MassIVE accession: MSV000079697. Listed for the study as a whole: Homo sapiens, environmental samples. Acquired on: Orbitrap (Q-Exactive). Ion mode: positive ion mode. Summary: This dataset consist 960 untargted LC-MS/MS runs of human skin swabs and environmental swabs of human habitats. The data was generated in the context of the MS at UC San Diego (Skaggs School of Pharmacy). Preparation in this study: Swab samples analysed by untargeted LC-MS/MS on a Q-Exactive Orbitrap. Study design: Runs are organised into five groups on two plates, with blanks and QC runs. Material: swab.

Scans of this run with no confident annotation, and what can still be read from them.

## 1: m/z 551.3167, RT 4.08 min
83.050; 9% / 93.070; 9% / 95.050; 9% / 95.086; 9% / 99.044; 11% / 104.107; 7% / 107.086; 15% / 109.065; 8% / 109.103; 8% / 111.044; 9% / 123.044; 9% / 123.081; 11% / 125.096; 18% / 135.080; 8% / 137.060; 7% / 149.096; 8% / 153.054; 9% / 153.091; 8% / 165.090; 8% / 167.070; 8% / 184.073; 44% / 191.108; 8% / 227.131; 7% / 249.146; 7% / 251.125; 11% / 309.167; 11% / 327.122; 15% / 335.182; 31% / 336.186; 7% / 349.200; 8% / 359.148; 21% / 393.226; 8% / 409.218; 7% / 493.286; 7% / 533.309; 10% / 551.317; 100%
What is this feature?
Losses from the precursor: H2O to 533.309. Fragments with one fitting formula: 111.044 C6H7O2+, 109.065 C7H9O+, 107.086 C8H11+, 104.107 C5H14NO+, 99.044 C5H7O2+, 95.086 C7H11+, 95.050 C6H7O+, 93.070 C7H9+, 83.050 C5H7O+. No formula scored well. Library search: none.

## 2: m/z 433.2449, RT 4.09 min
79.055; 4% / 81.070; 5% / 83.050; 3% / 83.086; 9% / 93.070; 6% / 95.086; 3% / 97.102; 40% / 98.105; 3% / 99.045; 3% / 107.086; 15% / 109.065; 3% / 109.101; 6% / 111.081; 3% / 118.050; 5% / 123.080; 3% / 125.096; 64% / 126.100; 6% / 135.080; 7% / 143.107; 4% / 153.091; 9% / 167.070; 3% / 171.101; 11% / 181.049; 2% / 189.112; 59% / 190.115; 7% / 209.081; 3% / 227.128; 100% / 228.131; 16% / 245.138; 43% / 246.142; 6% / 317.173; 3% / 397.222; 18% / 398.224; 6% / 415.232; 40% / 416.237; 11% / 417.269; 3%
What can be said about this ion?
Reads as magnesium adduct ion (MgC18H39N3O5S+). Confidence 0.54.

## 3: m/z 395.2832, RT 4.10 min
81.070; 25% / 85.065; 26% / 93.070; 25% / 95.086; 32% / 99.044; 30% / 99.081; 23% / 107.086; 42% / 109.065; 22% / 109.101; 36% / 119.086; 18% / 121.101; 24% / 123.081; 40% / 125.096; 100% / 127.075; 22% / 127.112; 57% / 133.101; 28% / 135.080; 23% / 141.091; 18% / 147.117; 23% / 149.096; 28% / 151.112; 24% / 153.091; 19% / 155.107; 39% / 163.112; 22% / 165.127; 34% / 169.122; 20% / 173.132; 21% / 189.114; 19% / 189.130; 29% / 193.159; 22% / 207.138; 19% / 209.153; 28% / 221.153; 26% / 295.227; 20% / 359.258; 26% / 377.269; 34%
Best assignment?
Fragments with one fitting formula: 173.132 C13H17+, 147.117 C11H15+, 133.101 C10H13+, 127.075 C7H11O2+, 121.101 C9H13+, 119.086 C9H11+, 109.101 C8H13+, 109.065 C7H9O+, 107.086 C8H11+, 99.081 C6H11O+, 99.044 C5H7O2+, 95.086 C7H11+, 93.070 C7H9+, 85.065 C5H9O+, 81.070 C6H9+. No formula scored well. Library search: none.

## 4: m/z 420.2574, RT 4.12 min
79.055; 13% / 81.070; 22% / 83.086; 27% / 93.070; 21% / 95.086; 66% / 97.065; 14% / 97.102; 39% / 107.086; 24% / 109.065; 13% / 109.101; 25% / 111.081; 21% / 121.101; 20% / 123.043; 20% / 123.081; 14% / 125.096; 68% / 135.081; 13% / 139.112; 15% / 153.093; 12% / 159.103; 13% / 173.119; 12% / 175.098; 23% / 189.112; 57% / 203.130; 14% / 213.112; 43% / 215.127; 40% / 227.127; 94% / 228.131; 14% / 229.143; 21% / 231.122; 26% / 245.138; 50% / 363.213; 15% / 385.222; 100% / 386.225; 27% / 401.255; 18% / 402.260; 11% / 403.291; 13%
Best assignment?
Best ion formula, uncertain: C20H38NO8+. Confidence 0.75.
Peak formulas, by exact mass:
- 385.222: C20H33O7+
- 245.138: C12H21O5+
- 231.122: C11H19O5+
- 229.143: C12H21O4+
- 227.127: C12H19O4+
- 215.127: C11H19O4+
- 213.112: C11H17O4+
- 203.130: C13H17NO+•
- 189.112: C9H17O4+
- 175.098: C11H13NO+•
- 173.119: C12H15N+•
- 139.112: C9H15O+
- 135.081: C9H11O+
- 123.043: C7H7O2+
- 121.101: C9H13+
- 111.081: C7H11O+
- 109.101: C8H13+
- 109.065: C7H9O+
- 107.086: C8H11+
- 97.102: C7H13+
- 97.065: C6H9O+
- 95.086: C7H11+
- 93.070: C7H9+
- 83.086: C6H11+
- 81.070: C6H9+
- 79.055: C6H7+

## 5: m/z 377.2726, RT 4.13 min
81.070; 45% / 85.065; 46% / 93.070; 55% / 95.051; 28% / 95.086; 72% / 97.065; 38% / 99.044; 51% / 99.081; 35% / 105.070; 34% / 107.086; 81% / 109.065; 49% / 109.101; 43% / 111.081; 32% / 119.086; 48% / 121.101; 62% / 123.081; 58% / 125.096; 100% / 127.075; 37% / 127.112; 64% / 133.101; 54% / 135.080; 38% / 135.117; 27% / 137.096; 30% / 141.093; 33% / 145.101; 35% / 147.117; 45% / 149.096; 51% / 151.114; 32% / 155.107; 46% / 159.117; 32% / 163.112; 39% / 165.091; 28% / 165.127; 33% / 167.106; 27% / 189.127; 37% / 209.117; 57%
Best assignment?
Ranked ion formulas (unconfirmed): C20H41O4S+ (score 0.50, explains 95%). Top candidate: [M+H]+ of C20H40O4S. If C20H41O4S+: main product ions: 189.127 C13H17O+, 167.106 C10H15O2+, 165.127 C11H17O+, 165.091 C10H13O2+, 163.112 C11H15O+, 159.117 C12H15+, 155.107 C9H15O2+, 149.096 C10H13O+, 147.117 C11H15+, 145.101 C11H13+, 137.096 C9H13O+, 135.117 C10H15+, 135.080 C9H11O+, 133.101 C10H13+, 127.112 C8H15O+, 127.075 C7H11O2+, 121.101 C9H13+, 119.086 C9H11+, 111.081 C7H11O+, 109.101 C8H13+, 109.065 C7H9O+, 107.086 C8H11+, 105.070 C8H9+, 99.081 C6H11O+, 99.044 C5H7O2+, 97.065 C6H9O+, 95.086 C7H11+, 93.070 C7H9+, 85.065 C5H9O+, 81.070 C6H9+. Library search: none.

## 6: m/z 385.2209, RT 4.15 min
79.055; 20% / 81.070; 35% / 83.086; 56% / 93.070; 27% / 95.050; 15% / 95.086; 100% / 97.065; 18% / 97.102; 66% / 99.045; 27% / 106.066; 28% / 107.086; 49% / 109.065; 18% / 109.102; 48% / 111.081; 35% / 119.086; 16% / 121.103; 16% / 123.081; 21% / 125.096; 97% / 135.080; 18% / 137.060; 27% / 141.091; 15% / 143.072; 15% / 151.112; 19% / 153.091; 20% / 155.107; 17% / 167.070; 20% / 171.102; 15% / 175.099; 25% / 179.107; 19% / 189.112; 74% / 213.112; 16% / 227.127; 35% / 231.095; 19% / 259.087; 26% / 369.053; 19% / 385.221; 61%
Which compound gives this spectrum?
Best ion formula, uncertain: C20H33O7+. Another ion of the same compound would help confirm this. Confidence 0.67.
Peak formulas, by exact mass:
- 385.221: C20H33O7+ (precursor)
- 227.127: C12H19O4+
- 213.112: C11H17O4+
- 189.112: C9H17O4+
- 179.107: C11H15O2+
- 171.102: C9H15O3+
- 167.070: C9H11O3+
- 155.107: C9H15O2+
- 153.091: C9H13O2+
- 151.112: C10H15O+
- 141.091: C8H13O2+
- 137.060: C8H9O2+
- 135.080: C9H11O+
- 119.086: C9H11+
- 111.081: C7H11O+
- 109.102: C8H13+
- 109.065: C7H9O+
- 107.086: C8H11+
- 99.045: C5H7O2+
- 97.102: C7H13+
- 97.065: C6H9O+
- 95.086: C7H11+
- 95.050: C6H7O+
- 93.070: C7H9+
- 83.086: C6H11+
- 81.070: C6H9+
- 79.055: C6H7+

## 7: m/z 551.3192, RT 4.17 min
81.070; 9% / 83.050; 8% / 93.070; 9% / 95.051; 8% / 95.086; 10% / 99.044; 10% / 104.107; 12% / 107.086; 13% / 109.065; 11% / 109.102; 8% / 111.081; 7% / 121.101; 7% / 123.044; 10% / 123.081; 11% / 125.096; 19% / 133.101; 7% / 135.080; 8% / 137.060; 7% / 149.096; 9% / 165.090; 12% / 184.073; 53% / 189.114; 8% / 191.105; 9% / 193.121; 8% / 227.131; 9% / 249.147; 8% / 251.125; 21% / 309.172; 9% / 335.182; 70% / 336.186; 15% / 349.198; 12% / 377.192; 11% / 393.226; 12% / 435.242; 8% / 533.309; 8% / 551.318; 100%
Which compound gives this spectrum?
Losses from the precursor: H2O to 533.309. Fragments with one fitting formula: 133.101 C10H13+, 121.101 C9H13+, 111.081 C7H11O+, 109.102 C8H13+, 109.065 C7H9O+, 107.086 C8H11+, 104.107 C5H14NO+, 99.044 C5H7O2+, 95.086 C7H11+, 93.070 C7H9+, 83.050 C5H7O+, 81.070 C6H9+. No formula scored well. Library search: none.

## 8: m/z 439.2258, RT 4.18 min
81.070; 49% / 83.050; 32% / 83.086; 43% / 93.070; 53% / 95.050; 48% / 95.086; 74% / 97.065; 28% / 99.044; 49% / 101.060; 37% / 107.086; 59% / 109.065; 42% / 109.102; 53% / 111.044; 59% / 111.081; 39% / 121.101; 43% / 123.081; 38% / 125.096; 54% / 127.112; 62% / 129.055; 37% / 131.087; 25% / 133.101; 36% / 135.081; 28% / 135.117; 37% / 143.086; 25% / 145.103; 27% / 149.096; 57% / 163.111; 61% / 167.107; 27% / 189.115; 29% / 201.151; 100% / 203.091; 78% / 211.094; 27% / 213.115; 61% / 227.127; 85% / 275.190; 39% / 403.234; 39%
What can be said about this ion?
Fragments with one fitting formula: 143.086 C11H11+, 135.117 C10H15+, 135.081 C9H11O+, 133.101 C10H13+, 129.055 C6H9O3+, 127.112 C8H15O+, 121.101 C9H13+, 111.081 C7H11O+, 111.044 C6H7O2+, 109.102 C8H13+, 109.065 C7H9O+, 107.086 C8H11+, 101.060 C5H9O2+, 99.044 C5H7O2+, 97.065 C6H9O+, 95.086 C7H11+, 95.050 C6H7O+, 93.070 C7H9+, 83.086 C6H11+, 83.050 C5H7O+, 81.070 C6H9+. Ranked ion formulas (unconfirmed): C22H35N2O5S+ (score 0.21, explains 96%). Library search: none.
